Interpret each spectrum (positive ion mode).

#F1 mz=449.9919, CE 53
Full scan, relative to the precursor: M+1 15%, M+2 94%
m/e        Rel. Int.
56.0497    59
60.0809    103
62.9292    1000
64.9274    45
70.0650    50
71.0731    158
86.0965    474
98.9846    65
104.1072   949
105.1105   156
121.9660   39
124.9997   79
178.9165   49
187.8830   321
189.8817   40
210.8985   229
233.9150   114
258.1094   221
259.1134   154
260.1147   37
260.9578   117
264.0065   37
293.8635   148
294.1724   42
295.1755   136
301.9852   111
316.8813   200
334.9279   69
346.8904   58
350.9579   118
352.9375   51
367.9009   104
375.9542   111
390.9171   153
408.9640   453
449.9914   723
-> By mass alone: 104.1072 C5H14NO+, 86.0965 C5H12N+, 60.0809 C3H10N+, 56.0497 C3H6N+. Possible markers: 104.1072 (choline). tR 13.7 min.

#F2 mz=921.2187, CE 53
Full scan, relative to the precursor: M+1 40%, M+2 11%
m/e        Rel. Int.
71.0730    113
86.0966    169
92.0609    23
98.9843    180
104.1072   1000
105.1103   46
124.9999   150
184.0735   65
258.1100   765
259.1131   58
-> By mass alone: 104.1072 C5H14NO+, 86.0966 C5H12N+. Possible markers: 104.1072 (choline). tR 13.7 min.

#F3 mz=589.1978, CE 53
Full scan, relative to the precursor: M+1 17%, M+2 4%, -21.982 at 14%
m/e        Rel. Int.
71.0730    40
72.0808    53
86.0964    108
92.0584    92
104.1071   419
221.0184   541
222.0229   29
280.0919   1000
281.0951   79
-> By mass alone: 104.1071 C5H14NO+, 86.0964 C5H12N+, 72.0808 C4H10N+. Possible markers: 104.1071 (choline). Tentative formulas, best first: C19H39N2NaO15P+ (score 0.17, explains 89%). tR 13.7 min.

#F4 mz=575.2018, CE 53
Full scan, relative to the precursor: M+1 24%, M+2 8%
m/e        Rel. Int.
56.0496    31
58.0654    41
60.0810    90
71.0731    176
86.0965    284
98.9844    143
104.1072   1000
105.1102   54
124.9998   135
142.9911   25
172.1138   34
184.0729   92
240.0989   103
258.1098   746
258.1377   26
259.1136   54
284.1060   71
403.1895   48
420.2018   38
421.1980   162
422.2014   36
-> By mass alone: 104.1072 C5H14NO+, 86.0965 C5H12N+, 60.0810 C3H10N+. Possible markers: 104.1072 (choline). tR 13.8 min.

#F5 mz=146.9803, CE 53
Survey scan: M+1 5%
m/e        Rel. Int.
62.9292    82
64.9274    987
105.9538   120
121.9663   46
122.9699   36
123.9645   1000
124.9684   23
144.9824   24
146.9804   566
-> Reads as inorganic or metal-containing ion. tR 13.8 min.

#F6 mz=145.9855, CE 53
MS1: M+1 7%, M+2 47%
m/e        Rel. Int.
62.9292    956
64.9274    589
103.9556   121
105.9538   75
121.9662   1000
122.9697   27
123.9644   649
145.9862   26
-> Reads as inorganic or metal-containing ion. tR 13.8 min.

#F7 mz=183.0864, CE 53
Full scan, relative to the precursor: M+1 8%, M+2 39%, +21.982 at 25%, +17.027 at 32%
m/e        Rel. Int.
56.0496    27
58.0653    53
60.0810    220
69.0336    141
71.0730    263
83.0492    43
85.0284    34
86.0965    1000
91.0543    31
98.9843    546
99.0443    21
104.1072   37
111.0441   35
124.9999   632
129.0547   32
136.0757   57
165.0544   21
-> By mass alone: 60.0810 C3H10N+, 58.0653 C3H8N+. tR 13.8 min.

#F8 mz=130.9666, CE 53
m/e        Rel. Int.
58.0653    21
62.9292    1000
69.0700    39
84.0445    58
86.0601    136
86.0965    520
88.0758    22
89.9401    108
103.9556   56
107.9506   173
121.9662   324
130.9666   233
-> Reads as copper adduct ion (CuC3H4N2+). tR 13.8 min.

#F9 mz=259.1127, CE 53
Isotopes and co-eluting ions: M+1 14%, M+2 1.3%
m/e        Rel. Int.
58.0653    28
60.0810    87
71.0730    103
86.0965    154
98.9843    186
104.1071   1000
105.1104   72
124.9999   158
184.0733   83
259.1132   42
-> By mass alone: 104.1071 C5H14NO+, 86.0965 C5H12N+, 60.0810 C3H10N+. Possible markers: 104.1071 (choline). tR 13.8 min.

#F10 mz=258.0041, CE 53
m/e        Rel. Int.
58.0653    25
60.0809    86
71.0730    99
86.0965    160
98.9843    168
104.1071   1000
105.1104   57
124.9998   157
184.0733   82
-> No confident match or formula. The spectrum may be mixed. tR 13.8 min.

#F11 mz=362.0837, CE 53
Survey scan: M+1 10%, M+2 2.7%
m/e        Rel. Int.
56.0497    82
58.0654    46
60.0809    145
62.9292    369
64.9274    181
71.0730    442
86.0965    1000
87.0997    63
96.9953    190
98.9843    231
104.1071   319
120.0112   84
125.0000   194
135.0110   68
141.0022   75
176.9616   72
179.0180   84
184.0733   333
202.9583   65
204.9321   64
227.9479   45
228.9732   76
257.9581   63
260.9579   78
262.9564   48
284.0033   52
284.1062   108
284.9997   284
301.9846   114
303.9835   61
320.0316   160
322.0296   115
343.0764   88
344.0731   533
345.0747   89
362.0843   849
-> Losses from the precursor: H2O to 344.0731. By mass alone: 104.1071 C5H14NO+, 86.0965 C5H12N+, 60.0809 C3H10N+, 56.0497 C3H6N+. Possible markers: 104.1071 (choline). tR 13.8 min.

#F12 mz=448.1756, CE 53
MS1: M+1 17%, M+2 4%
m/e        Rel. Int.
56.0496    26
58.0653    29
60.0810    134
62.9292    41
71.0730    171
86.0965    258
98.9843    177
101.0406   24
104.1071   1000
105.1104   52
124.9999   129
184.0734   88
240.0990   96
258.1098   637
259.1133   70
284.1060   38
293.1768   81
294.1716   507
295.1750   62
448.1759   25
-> By mass alone: 104.1071 C5H14NO+, 86.0965 C5H12N+, 60.0810 C3H10N+. Possible markers: 104.1071 (choline). tR 13.8 min.

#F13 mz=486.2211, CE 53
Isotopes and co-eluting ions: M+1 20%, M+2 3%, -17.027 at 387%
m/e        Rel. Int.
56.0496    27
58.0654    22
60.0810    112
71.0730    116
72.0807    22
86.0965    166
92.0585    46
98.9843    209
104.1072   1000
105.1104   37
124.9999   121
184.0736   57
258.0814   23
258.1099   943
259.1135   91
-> By mass alone: 104.1072 C5H14NO+, 86.0965 C5H12N+, 60.0810 C3H10N+. Possible markers: 104.1072 (choline). Tentative formulas, best first: C23H33N3NaO7+ (score 0.25, explains 92%). tR 13.8 min.

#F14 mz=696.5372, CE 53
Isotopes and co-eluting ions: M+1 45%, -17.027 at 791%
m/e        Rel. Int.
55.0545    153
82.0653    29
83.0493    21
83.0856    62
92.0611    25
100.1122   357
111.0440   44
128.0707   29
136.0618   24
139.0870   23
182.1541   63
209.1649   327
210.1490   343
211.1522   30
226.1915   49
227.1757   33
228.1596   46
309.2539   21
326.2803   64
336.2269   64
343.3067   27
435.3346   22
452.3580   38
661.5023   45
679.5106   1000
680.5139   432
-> [M+NH4]+ of C36H66N6O6; a weak lead is O=C1CCCCC(=O)NCCCCCCNC(=O)CCCCC(=O)NCCCCCCNC(=O)CCCCC(=O)NCCCCCCN1 or something close to it. tR 13.8 min.
Ranked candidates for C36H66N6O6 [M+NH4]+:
  0.36 O=C1CCCCC(=O)NCCCCCCNC(=O)CCCCC(=O)NCCCCCCNC(=O)CCCCC(=O)NCCCCCCN1
  0.64 not listed
Annotated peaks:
  679.5106 C36H67N6O6+
  661.5023 C36H65N6O5+
  326.2803 C18H36N3O2+
  228.1596 C12H22NO3+
  226.1915 C12H24N3O+
  210.1490 C12H20NO2+
  209.1649 C12H21N2O+
  182.1541 C11H20NO+
  111.0440 C6H7O2+
  100.1122 C6H14N+
  83.0856 C6H11+
  55.0545 C4H7+

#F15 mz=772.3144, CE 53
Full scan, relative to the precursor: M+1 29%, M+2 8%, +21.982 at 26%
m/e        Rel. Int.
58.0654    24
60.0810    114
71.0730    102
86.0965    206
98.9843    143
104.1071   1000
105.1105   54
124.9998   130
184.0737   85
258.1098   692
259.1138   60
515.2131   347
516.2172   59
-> By mass alone: 104.1071 C5H14NO+, 86.0965 C5H12N+, 60.0810 C3H10N+. Possible markers: 104.1071 (choline). tR 13.8 min.

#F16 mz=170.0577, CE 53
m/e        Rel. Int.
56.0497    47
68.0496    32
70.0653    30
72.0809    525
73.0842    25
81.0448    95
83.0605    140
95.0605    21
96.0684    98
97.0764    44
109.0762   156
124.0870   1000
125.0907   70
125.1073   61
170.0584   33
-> Tentative composition C4H13NO4P+. The call may need more than this one scan. Much of the strong signal is not assigned to this ion. The spectrum may be mixed. tR 13.8 min.

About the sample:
Acquired on: Thermo Q Exactive Orbitrap
Run type: pooled QC
Method: MS/MS positive mode
This injection: chromatography: HILIC; SeQuant ZIC-pHILIC (150 x 4.2 mm, 5 um); material: Cultured cells
Dataset: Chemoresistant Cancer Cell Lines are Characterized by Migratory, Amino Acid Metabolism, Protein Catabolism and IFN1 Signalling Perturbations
